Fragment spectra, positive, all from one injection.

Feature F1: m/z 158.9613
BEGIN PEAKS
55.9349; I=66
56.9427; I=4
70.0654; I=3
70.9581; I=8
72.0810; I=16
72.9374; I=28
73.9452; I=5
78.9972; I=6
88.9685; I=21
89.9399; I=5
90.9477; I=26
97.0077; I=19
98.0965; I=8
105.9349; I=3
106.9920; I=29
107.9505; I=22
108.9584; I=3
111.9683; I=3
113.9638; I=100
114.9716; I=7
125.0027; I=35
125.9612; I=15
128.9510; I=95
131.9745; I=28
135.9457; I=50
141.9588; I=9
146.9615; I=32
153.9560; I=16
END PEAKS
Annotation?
Reads as inorganic or metal-containing ion. (p = 0.80). RT = 0.1 min

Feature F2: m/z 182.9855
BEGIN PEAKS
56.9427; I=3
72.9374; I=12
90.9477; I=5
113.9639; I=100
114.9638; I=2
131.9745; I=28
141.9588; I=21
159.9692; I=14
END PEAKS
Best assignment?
Reads as inorganic or metal-containing ion. (p = 0.80). RT = 0.1 min

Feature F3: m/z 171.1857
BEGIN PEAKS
72.0810; I=8 [C4H10N+ loss of C6H13N]
86.0965; I=5 [C5H12N+ loss of C5H11N]
89.0710; I=2
89.9399; I=5
90.9034; I=2
100.1121; I=100 [C6H14N+ loss of C4H9N]
101.1155; I=7
107.9505; I=6
113.1075; I=4
125.9611; I=5
128.1436; I=7 [C8H18N+ loss of C2H5N]
130.9667; I=20
131.9301; I=5
142.1467; I=15
148.9772; I=26
149.9406; I=8
150.0144; I=2
171.1857; I=8 [C10H23N2+ (precursor)]
END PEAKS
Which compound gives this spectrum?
Ion C10H23N2+, likely [M+H]+ of C10H22N2; structure open. (p = 0.87). RT = 0.1 min.
Chance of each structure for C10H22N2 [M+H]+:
- N,N,N',N'-tetraethylethene-1,2-diamine, CCN(C=CN(CC)CC)CC: 0.17
- not listed: 0.83

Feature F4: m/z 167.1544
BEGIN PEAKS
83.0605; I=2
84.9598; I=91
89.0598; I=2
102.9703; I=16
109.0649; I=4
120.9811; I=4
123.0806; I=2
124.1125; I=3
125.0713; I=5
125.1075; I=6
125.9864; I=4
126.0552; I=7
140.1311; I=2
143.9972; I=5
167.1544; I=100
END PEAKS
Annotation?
Ion formula probably C10H19N2+. This spectrum alone may not be enough to confirm it. Much of the strong signal is not assigned to this ion. RT = 0.1 min

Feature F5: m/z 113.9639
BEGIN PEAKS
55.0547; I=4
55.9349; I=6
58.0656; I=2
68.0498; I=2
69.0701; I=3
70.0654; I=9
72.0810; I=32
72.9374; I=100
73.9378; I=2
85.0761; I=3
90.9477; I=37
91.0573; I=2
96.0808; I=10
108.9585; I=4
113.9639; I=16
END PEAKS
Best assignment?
Reads as iron adduct ion (FeC2H4NO+). This scan alone may not settle the call. (p = 0.95). RT = 0.1 min

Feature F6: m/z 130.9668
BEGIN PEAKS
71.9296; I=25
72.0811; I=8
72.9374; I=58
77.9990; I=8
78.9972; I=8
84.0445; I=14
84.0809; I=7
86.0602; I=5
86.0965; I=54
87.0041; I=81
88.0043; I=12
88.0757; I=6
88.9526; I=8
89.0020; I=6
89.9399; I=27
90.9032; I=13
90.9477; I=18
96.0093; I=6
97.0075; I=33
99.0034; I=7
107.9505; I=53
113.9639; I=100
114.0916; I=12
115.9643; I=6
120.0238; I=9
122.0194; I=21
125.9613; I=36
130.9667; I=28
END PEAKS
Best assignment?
Reads as iron adduct ion (FeC2H5NO2+). (p = 0.97). RT = 0.1 min

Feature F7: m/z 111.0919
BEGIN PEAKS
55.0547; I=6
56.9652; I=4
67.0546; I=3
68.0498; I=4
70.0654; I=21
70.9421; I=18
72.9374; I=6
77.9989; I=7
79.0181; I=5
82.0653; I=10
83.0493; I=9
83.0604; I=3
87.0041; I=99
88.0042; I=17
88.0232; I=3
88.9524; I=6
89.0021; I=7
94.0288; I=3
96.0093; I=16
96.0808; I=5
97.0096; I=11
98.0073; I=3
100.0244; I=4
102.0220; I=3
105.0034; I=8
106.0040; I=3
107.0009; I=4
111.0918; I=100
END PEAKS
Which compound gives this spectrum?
Ion formula probably C6H11N2+. This spectrum alone may not be enough to confirm it. RT = 0.1 min

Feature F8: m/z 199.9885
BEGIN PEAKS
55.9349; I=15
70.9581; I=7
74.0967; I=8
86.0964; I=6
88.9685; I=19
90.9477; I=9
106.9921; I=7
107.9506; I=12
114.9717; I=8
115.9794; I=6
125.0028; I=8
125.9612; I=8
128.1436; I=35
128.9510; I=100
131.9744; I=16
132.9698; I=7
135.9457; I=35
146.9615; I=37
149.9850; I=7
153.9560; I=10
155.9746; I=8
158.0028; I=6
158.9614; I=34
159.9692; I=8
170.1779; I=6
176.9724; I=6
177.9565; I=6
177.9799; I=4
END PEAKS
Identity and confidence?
Reads as inorganic or metal-containing ion. (p = 0.80). RT = 0.1 min

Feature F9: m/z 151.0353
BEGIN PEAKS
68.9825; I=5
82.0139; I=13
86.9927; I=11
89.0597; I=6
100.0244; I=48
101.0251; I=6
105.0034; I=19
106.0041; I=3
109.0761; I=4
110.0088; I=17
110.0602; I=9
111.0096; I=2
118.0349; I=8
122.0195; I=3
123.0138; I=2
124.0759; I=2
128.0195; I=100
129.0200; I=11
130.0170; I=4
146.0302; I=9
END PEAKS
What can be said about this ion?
Reads as magnesium adduct ion (MgC5H7N2O2+). (p = 0.79). RT = 0.1 min

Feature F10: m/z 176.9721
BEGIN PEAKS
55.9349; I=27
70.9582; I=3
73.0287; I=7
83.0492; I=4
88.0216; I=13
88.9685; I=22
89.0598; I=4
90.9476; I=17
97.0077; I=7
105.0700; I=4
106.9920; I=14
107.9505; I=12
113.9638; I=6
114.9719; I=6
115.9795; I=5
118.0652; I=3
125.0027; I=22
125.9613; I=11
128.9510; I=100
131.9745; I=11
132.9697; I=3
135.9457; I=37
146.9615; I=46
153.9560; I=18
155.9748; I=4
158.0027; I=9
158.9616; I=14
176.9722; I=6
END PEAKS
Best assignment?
Reads as inorganic or metal-containing ion. (p = 0.80). RT = 0.1 min

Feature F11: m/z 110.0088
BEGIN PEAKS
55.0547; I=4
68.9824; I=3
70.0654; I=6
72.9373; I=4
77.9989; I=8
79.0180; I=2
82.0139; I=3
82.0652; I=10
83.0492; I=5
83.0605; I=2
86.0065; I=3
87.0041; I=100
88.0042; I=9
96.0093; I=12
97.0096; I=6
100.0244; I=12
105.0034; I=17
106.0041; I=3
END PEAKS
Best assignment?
Reads as magnesium adduct ion (MgC3H4NO2+). (p = 0.94). RT = 0.1 min

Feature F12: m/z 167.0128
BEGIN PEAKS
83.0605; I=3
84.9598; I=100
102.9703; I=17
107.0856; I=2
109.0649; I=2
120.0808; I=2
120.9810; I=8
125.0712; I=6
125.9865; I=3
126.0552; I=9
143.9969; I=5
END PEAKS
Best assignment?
Reads as inorganic or metal-containing ion. (p = 0.80). RT = 0.1 min

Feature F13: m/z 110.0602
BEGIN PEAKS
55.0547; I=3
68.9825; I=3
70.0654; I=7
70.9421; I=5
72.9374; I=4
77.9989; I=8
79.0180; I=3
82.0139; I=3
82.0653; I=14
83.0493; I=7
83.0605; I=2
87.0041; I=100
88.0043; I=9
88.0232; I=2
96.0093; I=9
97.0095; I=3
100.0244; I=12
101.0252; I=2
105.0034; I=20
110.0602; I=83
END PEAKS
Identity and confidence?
Composition C6H8NO+; not identified further. This scan alone may not settle the call. Much of the strong signal is not assigned to this ion. RT = 0.1 min

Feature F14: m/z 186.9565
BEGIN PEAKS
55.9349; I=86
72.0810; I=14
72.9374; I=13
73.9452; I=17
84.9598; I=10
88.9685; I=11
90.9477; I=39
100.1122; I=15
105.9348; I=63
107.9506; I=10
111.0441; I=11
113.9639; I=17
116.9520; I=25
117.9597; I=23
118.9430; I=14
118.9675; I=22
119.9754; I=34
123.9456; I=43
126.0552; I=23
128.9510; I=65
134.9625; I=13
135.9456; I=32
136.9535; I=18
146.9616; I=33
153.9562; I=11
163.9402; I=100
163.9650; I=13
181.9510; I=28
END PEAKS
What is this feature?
Reads as inorganic or metal-containing ion. (p = 0.80). RT = 0.1 min

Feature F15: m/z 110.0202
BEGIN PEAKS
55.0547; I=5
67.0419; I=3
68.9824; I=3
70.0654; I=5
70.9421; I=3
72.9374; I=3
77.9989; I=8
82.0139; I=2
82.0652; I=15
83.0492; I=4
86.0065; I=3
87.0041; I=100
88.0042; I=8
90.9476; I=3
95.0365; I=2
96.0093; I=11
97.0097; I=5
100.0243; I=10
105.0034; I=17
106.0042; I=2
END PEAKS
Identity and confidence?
Reads as magnesium adduct ion (MgC2H4N3O+). (p = 0.91). RT = 0.1 min

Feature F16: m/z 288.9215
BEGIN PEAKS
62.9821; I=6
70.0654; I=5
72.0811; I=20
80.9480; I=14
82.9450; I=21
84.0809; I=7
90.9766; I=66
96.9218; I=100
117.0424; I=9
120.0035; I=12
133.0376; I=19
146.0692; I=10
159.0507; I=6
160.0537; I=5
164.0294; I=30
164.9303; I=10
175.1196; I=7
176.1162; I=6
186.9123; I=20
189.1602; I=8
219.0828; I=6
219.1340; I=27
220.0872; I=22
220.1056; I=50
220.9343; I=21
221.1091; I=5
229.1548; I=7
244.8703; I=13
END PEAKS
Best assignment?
Reads as inorganic or metal-containing ion. This scan alone may not settle the call. (p = 0.77). RT = 0.2 min

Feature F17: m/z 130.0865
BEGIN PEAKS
60.0561; I=12
70.0655; I=3
72.0810; I=37 [C4H10N+ loss of C2H2O2]
84.0445; I=71 [C4H6NO+ loss of C2H6O]
84.0809; I=100 [C5H10N+ loss of CH2O2]
85.0479; I=3
85.0842; I=6
88.9903; I=3
90.0549; I=5 [C3H8NO2+ loss of C3H4]
102.0220; I=8
107.0009; I=6
112.1121; I=4
114.1027; I=10
130.0865; I=44 [C6H12NO2+ (precursor)]
END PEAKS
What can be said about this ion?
[M+H]+ of C6H11NO2; best candidate, uncertain: Pipecolic acid, O=C(O)C1CCCCN1. (p = 0.66). RT = 0.2 min.
Chance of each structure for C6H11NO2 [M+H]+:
- Pipecolic acid, O=C(O)C1CCCCN1: 0.66
- not listed: 0.34

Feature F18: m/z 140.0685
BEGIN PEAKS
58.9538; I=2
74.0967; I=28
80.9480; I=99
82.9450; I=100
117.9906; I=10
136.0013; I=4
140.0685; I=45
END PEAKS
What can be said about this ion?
Ion formula probably C5H11NNaO2+. This ion alone may not settle the call. Much of the strong signal is not assigned to this ion. RT = 0.2 min

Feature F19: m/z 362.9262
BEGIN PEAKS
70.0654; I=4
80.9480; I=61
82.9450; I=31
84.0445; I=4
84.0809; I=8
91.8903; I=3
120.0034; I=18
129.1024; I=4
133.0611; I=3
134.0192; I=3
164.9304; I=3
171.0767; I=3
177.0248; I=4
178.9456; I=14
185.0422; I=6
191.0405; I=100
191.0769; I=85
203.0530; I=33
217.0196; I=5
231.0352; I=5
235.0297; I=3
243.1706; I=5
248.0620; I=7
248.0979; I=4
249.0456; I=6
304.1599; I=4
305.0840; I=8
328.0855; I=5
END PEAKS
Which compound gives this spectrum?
Reads as inorganic or metal-containing ion. This scan alone may not settle the call. (p = 0.78). RT = 0.2 min

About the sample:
Sample origin: Mus musculus
MS platform: Q Exactive
Run details: treatment: mono-colonized with Escherichia coli; material: feces
Dataset: Mono-Colonized GF Reporter Mice
Accession: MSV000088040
